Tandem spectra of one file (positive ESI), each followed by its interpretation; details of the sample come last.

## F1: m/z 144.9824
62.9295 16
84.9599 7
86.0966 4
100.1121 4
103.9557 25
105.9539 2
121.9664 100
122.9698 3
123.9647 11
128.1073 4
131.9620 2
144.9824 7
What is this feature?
Reads as inorganic or metal-containing ion. tR 4.0 min.

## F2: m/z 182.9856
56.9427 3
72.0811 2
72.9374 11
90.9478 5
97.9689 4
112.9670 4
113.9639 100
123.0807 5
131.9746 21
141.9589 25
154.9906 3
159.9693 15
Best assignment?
Reads as inorganic or metal-containing ion. tR 4.3 min.

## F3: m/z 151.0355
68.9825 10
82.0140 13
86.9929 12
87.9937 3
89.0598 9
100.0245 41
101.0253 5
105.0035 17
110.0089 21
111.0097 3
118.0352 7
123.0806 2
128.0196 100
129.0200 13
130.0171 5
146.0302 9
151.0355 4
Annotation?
Probably not a sample metabolite as such: magnesium adduct ion, MgC5H7N2O2+. tR 4.4 min.

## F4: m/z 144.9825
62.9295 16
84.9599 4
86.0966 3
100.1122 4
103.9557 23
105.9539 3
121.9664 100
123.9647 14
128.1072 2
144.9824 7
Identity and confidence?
Reads as inorganic or metal-containing ion. tR 4.4 min.

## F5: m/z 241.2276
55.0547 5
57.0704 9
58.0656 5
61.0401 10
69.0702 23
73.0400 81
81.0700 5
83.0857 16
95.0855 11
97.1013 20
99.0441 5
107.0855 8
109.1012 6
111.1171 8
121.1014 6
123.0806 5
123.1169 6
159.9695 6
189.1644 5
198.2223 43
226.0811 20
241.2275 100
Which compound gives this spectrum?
Ion C14H29N2O+, likely [M+H]+ of C14H28N2O; structure open. tR 4.4 min.
Peak formulas, by exact mass: 241.2275 = precursor; 198.2223 = C13H28N+; 123.1169 = C9H15+; 123.0806 = C8H11O+; 121.1014 = C9H13+; 111.1171 = C8H15+; 109.1012 = C8H13+; 107.0855 = C8H11+; 97.1013 = C7H13+; 95.0855 = C7H11+; 83.0857 = C6H11+; 81.0700 = C6H9+; 73.0400 = C2H5N2O+; 69.0702 = C5H9+; 58.0656 = C3H8N+; 57.0704 = C4H9+; 55.0547 = C4H7+
Candidates for C14H28N2O [M+H]+, with the chance of each: 0.08 5,5-dipentyl-1,3-diazinan-2-one, CCCCCC1(CCCCC)CNC(=O)NC1; 0.08 4-undecylimidazolidin-2-one, CCCCCCCCCCCC1CNC(=O)N1; 0.84 none of these

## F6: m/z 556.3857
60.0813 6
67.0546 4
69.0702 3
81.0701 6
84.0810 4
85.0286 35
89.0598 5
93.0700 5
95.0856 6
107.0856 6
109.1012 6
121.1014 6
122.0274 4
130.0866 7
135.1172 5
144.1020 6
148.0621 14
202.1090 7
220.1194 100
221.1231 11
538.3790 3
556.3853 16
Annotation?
Ranked ion formulas (unconfirmed): C31H50N5O4+, score 0.19. By mass alone: 148.0621 C6H6N5+, 144.1020 C7H14NO2+, 135.1172 C10H15+, 130.0866 C6H12NO2+, 121.1014 C9H13+, 109.1012 C8H13+, 107.0856 C8H11+, 95.0856 C7H11+, 93.0700 C7H9+, 85.0286 C4H5O2+, 81.0701 C6H9+, 60.0813 C3H10N+. Commonly read as 85.0286 (the acylcarnitine marker), though other structures fit. tR 4.5 min.

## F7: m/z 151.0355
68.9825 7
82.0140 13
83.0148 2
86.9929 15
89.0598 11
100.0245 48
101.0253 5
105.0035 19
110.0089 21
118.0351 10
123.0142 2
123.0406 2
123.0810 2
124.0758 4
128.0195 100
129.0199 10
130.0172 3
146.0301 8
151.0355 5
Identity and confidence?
Probably not a sample metabolite as such: magnesium adduct ion, MgC5H7N2O2+. tR 4.6 min.

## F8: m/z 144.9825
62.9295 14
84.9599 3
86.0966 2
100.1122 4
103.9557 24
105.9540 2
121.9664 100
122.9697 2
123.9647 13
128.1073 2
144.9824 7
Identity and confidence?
Reads as inorganic or metal-containing ion. tR 4.6 min.

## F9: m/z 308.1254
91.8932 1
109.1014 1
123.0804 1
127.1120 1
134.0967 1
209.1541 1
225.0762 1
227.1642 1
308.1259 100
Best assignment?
Tentative composition C17H19NNaO3+. This scan alone may not settle the call. tR 4.6 min.
Peak formulas, by exact mass: 308.1259 = precursor; 225.0762 = C12H12NNaO2+•; 134.0967 = C9H12N+; 127.1120 = C8H15O+; 123.0804 = C8H11O+; 109.1014 = C8H13+

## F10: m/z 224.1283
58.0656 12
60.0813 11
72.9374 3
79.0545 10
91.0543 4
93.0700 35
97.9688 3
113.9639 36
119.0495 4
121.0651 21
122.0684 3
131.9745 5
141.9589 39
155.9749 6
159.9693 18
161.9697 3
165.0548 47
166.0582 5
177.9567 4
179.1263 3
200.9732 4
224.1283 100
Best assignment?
Tentative composition C12H18NO3+. tR 4.9 min.
Peak formulas, by exact mass: 224.1283 = precursor; 165.0548 = C9H9O3+; 121.0651 = C8H9O+; 119.0495 = C8H7O+; 93.0700 = C7H9+; 91.0543 = C7H7+; 79.0545 = C6H7+; 60.0813 = C3H10N+; 58.0656 = C3H8N+

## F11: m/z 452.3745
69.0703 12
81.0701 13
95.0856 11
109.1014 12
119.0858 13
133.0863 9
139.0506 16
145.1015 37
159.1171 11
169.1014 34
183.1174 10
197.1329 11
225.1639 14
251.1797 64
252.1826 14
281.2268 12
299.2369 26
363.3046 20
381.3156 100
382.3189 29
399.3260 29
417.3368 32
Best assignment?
Ion C27H50NO4+, likely [M+NH4]+ of C27H46O4; structure open. Class: Steroids and steroid derivatives. tR 4.9 min.
Peak formulas, by exact mass: 417.3368 = C27H45O3+; 399.3260 = C27H43O2+; 381.3156 = C27H41O+; 363.3046 = C27H39+; 225.1639 = C17H21+; 197.1329 = C15H17+; 183.1174 = C14H15+; 169.1014 = C13H13+; 159.1171 = C12H15+; 145.1015 = C11H13+; 119.0858 = C9H11+; 109.1014 = C8H13+; 95.0856 = C7H11+; 81.0701 = C6H9+; 69.0703 = C5H9+
Candidates for C27H46O4 [M+NH4]+, with the chance of each: 0.08 CC(CO)CCCC(C)C1CCC2C3C(O)C=C4CC(O)CCC4(C)C3CC(O)C12C; 0.05 5-Cholestene-3beta,7alpha,12alpha,25-tetrol, CC(CCCC(C)(C)O)C1CCC2C3C(O)C=C4CC(O)CCC4(C)C3CC(O)C12C; 0.87 none of these

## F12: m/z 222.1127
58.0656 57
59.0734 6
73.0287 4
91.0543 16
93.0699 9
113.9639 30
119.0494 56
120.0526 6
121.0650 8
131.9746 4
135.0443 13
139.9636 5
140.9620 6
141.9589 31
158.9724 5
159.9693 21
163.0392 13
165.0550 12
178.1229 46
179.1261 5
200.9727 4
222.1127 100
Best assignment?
Tentative composition C12H16NO3+. tR 4.9 min.
Peak formulas, by exact mass: 222.1127 = precursor; 178.1229 = C11H16NO+; 165.0550 = C9H9O3+; 163.0392 = C9H7O3+; 135.0443 = C8H7O2+; 121.0650 = C8H9O+; 119.0494 = C8H7O+; 93.0699 = C7H9+; 91.0543 = C7H7+; 73.0287 = C3H5O2+; 58.0656 = C3H8N+

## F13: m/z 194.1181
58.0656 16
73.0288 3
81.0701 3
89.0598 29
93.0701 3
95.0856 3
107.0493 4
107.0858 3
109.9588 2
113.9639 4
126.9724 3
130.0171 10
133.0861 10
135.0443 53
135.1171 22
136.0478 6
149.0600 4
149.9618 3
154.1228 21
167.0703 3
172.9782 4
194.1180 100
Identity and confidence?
Tentative composition C11H16NO2+. tR 4.9 min.
Peak formulas, by exact mass: 194.1180 = precursor; 149.0600 = C9H9O2+; 135.1171 = C10H15+; 135.0443 = C8H7O2+; 107.0858 = C8H11+; 107.0493 = C7H7O+; 95.0856 = C7H11+; 93.0701 = C7H9+; 81.0701 = C6H9+; 73.0288 = C3H5O2+; 58.0656 = C3H8N+
Candidates for C11H16NO2 [M]+, with the chance of each: 0.37 (3-carboxyphenyl)methyl-trimethylazanium, C[N+](C)(C)Cc1cccc(C(=O)O)c1; 0.11 (4-carboxyphenyl)methyl-trimethylazanium, C[N+](C)(C)Cc1ccc(C(=O)O)cc1; 0.52 none of these

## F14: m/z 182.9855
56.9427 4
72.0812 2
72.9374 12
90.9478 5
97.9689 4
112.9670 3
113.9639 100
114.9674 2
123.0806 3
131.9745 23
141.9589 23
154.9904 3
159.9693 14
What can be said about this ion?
Reads as inorganic or metal-containing ion. tR 4.9 min.

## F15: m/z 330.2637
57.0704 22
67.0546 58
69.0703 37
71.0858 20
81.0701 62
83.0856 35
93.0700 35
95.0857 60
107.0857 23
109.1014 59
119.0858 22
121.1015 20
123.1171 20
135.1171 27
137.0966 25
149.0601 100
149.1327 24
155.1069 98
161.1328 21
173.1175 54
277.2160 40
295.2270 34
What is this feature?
Ion C18H36NO4+, likely [M+NH4]+ of C18H32O4; structure open. This scan alone may not settle the call. tR 5.0 min.
Peak formulas, by exact mass: 295.2270 = C18H31O3+; 277.2160 = C18H29O2+; 173.1175 = C9H17O3+; 161.1328 = C12H17+; 155.1069 = C9H15O2+; 149.1327 = C11H17+; 149.0601 = C9H9O2+; 137.0966 = C9H13O+; 135.1171 = C10H15+; 123.1171 = C9H15+; 121.1015 = C9H13+; 119.0858 = C9H11+; 109.1014 = C8H13+; 107.0857 = C8H11+; 95.0857 = C7H11+; 93.0700 = C7H9+; 83.0856 = C6H11+; 81.0701 = C6H9+; 71.0858 = C5H11+; 69.0703 = C5H9+; 67.0546 = C5H7+; 57.0704 = C4H9+

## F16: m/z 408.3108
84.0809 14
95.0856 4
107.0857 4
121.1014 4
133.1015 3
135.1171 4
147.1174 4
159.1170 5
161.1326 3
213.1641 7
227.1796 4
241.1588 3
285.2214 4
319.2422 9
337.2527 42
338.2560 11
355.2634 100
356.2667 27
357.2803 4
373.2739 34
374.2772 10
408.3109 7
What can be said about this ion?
[M+NH4]+ of C24H38O4; a weak lead is 7alpha-hydroxy-3-oxo-5beta-cholan-24-oate, CC(CCC(=O)O)C1CCC2C3C(O)CC4CC(=O)CCC4(C)C3CCC12C or something close to it. Class: Steroids and steroid derivatives. tR 5.0 min.
Peak formulas, by exact mass: 408.3109 = precursor; 373.2739 = C24H37O3+; 355.2634 = C24H35O2+; 337.2527 = C24H33O+; 319.2422 = C24H31+; 213.1641 = C16H21+; 159.1170 = C12H15+; 135.1171 = C10H15+; 121.1014 = C9H13+; 107.0857 = C8H11+
Candidates for C24H38O4 [M+NH4]+, with the chance of each: 0.41 7alpha-hydroxy-3-oxo-5beta-cholan-24-oate, CC(CCC(=O)O)C1CCC2C3C(O)CC4CC(=O)CCC4(C)C3CCC12C; 0.24 12alpha-hydroxy-3-oxo-5beta-cholan-24-oate, CC(CCC(=O)O)C1CCC2C3CCC4CC(=O)CCC4(C)C3CC(O)C12C; 0.06 3beta-Hydroxy-11-oxo-5beta-cholan-24-oic Acid, CC(CCC(=O)O)C1CCC2C3CCC4CC(O)CCC4(C)C3C(=O)CC12C; 0.05 CC(CCC(=O)O)C1CCC2C3CC(=O)C4CC(O)CCC4(C)C3CCC12C; 0.24 none of these

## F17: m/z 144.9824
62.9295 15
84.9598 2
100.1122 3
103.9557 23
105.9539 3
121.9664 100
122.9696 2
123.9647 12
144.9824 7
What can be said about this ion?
Reads as inorganic or metal-containing ion. tR 5.0 min.

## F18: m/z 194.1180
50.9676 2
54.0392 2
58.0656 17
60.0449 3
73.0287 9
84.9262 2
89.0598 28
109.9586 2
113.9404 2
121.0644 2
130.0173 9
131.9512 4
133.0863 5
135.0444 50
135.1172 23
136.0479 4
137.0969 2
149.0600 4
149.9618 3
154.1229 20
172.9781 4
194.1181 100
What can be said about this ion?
Tentative composition C11H16NO2+. tR 5.1 min.
Peak formulas, by exact mass: 194.1181 = precursor; 149.0600 = C9H9O2+; 137.0969 = C9H13O+; 135.1172 = C10H15+; 135.0444 = C8H7O2+; 121.0644 = C8H9O+; 73.0287 = C3H5O2+; 60.0449 = C2H6NO+; 58.0656 = C3H8N+
Candidates for C11H16NO2 [M]+, with the chance of each: 0.37 (3-carboxyphenyl)methyl-trimethylazanium, C[N+](C)(C)Cc1cccc(C(=O)O)c1; 0.11 (4-carboxyphenyl)methyl-trimethylazanium, C[N+](C)(C)Cc1ccc(C(=O)O)cc1; 0.52 none of these

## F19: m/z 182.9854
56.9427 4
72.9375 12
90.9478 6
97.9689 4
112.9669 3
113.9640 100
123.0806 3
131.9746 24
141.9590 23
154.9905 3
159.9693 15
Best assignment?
Reads as inorganic or metal-containing ion. tR 5.1 min.

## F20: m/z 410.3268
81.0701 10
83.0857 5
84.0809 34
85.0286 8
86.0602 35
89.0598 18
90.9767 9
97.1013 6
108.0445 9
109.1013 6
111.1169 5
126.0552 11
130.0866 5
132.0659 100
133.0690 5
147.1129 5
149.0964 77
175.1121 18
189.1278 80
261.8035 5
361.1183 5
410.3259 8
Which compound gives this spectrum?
Ion C24H44NO4+, likely [M+H]+ of C24H43NO4; structure open. Class: Carboxylic acids and derivatives. tR 5.3 min.
Peak formulas, by exact mass: 410.3259 = precursor; 189.1278 = C13H17O+; 175.1121 = C12H15O+; 149.0964 = C10H13O+; 132.0659 = C5H10NO3+; 130.0866 = C6H12NO2+; 126.0552 = C6H8NO2+; 111.1169 = C8H15+; 109.1013 = C8H13+; 108.0445 = C6H6NO+; 97.1013 = C7H13+; 86.0602 = C4H8NO+; 85.0286 = C4H5O2+; 84.0809 = C5H10N+; 83.0857 = C6H11+; 81.0701 = C6H9+

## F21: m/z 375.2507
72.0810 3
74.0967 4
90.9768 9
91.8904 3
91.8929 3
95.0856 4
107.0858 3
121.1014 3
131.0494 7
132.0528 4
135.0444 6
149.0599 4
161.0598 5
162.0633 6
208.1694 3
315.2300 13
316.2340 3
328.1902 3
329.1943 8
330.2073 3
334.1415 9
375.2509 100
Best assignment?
Tentative composition C21H36NaO4+. tR 5.3 min.

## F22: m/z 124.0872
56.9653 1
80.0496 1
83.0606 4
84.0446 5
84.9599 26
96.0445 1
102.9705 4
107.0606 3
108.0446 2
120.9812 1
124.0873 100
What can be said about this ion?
Tentative composition C6H10N3+. The call may need more than this one scan. tR 5.4 min.

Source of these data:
Organism or sample type: Homo sapiens
Instrument: Q Exactive
Study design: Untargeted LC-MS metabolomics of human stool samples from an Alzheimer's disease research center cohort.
Run details: material: stool
Title: U19 Stanford ADRC Samples
Accession: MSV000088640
